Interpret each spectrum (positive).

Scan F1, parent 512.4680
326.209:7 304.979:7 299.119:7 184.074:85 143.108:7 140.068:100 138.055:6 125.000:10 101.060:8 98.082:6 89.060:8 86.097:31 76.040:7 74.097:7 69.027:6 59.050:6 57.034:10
Small ions: 89.060 C4H9O2+, 86.097 C5H12N+, 76.040 C2H6NO2+, 74.097 C4H12N+, 59.050 C3H7O+, 57.034 C3H5O+. No formula scored well. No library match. tR 348 s.

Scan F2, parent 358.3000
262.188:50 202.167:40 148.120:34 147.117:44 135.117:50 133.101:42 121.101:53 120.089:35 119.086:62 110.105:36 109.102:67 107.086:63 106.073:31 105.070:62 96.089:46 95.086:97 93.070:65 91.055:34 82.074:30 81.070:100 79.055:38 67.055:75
Small ions: 133.101 C10H13+, 121.101 C9H13+, 119.086 C9H11+, 109.102 C8H13+, 107.086 C8H11+, 105.070 C8H9+, 95.086 C7H11+, 93.070 C7H9+, 91.055 C7H7+, 81.070 C6H9+, 79.055 C6H7+, 67.055 C5H7+. Often a marker: 91.055 (benzyl or tropylium); isomers are possible. No formula scored well. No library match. tR 355 s.

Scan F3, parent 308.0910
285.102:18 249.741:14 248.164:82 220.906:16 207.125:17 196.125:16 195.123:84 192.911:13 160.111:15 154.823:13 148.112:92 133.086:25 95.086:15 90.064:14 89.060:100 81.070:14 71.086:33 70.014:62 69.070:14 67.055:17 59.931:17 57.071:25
Best ion formula, uncertain: C16H15NNaO4+. This ion alone may not settle the call. tR 357 s.

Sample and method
Organism: Papio
Mass spectrometer: Q Exactive
Study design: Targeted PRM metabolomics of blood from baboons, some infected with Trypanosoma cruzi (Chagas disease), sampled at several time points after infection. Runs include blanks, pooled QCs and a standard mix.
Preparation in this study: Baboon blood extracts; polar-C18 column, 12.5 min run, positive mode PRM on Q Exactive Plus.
Material: blood
Method: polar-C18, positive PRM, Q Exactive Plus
Project: Massive UTEP BB Pos PRM 04192019
Accession: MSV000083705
